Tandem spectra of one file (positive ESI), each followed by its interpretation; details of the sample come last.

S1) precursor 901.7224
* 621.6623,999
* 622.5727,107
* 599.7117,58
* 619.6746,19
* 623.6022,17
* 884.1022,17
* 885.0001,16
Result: The ion is C57H98NaO6+. This scan alone may not settle the call. Retention time: 1612 s.

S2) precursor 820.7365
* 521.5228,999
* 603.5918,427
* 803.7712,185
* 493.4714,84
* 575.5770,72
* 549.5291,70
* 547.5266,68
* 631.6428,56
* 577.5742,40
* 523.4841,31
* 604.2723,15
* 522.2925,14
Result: The ion is C51H98NO6+. This scan alone may not settle the call. Much of the strong signal is not assigned to this ion. Retention time: 1631 s.

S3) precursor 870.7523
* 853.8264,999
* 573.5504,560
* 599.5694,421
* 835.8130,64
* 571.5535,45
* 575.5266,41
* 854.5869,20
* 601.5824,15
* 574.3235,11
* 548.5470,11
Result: The ion is C55H100NO6+. This scan alone may not settle the call. Much of the strong signal is not assigned to this ion. Retention time: 1607 s.

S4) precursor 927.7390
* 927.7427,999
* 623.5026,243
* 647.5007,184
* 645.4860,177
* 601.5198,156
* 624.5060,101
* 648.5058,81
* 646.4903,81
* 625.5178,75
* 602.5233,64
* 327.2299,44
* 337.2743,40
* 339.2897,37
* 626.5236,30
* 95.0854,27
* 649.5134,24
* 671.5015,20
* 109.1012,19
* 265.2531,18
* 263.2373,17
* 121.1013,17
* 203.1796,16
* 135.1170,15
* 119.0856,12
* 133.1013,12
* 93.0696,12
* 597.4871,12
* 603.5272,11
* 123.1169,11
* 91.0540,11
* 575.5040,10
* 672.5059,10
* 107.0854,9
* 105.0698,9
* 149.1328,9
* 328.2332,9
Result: Ion formula probably C59H100NaO6+. Retention time: 1629 s.
Annotated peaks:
927.7427 C59H100NaO6+ precursor
671.5015 C43H68NaO4+
649.5134 C41H70NaO4+
601.5198 C39H69O4+
575.5040 C37H67O4+
339.2897 C21H39O3+
337.2743 C21H37O3+
327.2299 C20H32NaO2+
265.2531 C18H33O+
263.2373 C18H31O+
203.1796 C15H23+
135.1170 C10H15+
133.1013 C10H13+
123.1169 C9H15+
121.1013 C9H13+
119.0856 C9H11+
109.1012 C8H13+
95.0854 C7H11+
93.0696 C7H9+
91.0540 C7H7+

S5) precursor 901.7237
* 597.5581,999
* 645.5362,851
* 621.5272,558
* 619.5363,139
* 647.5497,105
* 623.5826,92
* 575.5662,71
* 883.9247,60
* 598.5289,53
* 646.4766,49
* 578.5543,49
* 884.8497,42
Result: The ion is C57H98NaO6+. This scan alone may not settle the call. Retention time: 1629 s.

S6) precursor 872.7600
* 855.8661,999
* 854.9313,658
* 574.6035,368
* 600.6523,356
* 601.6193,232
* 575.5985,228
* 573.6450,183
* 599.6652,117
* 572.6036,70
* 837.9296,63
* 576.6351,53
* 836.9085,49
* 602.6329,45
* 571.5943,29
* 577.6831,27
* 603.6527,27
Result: Ion formula probably C55H100NO6+. What was isolated is the M+2 isotope of that ion. Retention time: 1610 s.

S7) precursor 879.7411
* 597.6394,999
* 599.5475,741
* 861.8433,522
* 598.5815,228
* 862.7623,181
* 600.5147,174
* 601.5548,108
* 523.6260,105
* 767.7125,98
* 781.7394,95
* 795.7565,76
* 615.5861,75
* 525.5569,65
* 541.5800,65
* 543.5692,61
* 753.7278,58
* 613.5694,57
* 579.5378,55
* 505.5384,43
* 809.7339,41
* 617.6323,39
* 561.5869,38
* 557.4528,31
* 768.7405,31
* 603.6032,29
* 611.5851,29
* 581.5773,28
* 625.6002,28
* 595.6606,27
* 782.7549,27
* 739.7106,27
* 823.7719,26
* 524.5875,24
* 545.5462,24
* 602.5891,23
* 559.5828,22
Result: Ion formula probably C57H99O6+. Retention time: 1616 s.

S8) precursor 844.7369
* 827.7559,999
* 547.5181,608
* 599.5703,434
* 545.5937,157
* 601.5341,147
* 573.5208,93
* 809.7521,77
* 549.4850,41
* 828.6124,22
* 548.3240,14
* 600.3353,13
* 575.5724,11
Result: Ion formula probably C53H98NO6+. Retention time: 1605 s.

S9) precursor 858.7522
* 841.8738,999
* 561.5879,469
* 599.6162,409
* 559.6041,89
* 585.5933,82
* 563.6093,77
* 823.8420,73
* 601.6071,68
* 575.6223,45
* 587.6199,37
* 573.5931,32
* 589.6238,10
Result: Ion formula probably C54H100NO6+. Much of the strong signal is not assigned to this ion. Retention time: 1625 s.

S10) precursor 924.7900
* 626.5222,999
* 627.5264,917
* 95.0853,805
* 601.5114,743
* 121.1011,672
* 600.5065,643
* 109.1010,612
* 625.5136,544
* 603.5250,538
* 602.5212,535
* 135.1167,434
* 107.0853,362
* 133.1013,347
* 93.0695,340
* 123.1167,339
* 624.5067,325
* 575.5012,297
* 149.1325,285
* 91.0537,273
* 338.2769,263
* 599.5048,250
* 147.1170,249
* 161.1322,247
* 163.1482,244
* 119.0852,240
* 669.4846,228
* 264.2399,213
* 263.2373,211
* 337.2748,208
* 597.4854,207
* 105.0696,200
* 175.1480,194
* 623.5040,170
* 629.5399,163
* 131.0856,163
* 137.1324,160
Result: The ion is C59H104NO6+. What was isolated is the M+2 isotope of that ion. (p = 0.98). Retention time: 1624 s.

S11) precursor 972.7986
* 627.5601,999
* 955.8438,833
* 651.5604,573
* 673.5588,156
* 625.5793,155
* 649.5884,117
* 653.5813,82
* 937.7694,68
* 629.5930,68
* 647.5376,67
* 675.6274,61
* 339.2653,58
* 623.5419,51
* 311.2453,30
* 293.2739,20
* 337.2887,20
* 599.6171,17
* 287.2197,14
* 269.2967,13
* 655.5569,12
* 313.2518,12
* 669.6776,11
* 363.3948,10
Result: Ion formula probably C63H106NO6+. This scan alone may not settle the call. (p = 0.72). Retention time: 1624 s.
Annotated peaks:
675.6274 C44H83O4+
651.5604 C43H73NO3+•
649.5884 C45H77O2+
647.5376 C44H71O3+
627.5601 C41H73NO3+•
625.5793 C42H75NO2+•

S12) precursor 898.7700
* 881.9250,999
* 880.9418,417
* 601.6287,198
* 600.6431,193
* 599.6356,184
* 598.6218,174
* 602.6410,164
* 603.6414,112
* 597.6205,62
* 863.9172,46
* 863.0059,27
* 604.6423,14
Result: Ion formula probably C57H102NO6+. What was isolated is the M+2 isotope of that ion. Retention time: 1620 s.

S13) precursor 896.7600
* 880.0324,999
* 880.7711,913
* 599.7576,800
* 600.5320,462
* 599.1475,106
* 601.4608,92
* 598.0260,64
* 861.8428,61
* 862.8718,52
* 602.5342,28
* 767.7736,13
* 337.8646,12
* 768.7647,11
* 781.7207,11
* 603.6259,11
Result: Ion formula probably C57H100NO6+. What was isolated is the M+2 isotope of that ion. Retention time: 1610 s.

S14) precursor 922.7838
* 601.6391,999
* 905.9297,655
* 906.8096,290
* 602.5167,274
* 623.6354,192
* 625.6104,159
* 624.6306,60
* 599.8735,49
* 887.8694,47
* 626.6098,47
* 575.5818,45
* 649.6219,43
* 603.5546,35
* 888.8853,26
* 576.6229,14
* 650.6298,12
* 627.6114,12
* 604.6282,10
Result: Ion formula probably C59H104NO6+. Retention time: 1628 s.

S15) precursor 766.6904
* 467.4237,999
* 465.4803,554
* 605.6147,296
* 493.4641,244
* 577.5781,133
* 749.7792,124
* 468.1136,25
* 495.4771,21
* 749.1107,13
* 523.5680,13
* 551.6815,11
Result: Ion formula probably C47H92NO6+. Much of the strong signal is not assigned to this ion. Retention time: 1607 s.

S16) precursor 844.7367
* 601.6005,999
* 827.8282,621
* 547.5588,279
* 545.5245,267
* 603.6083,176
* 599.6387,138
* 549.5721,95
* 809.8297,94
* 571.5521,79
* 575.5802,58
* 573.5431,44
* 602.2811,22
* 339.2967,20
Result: Ion formula probably C53H98NO6+. Retention time: 1613 s.

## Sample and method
Organism: Homo sapiens
Acquired on: LTQ Velos ETD
Run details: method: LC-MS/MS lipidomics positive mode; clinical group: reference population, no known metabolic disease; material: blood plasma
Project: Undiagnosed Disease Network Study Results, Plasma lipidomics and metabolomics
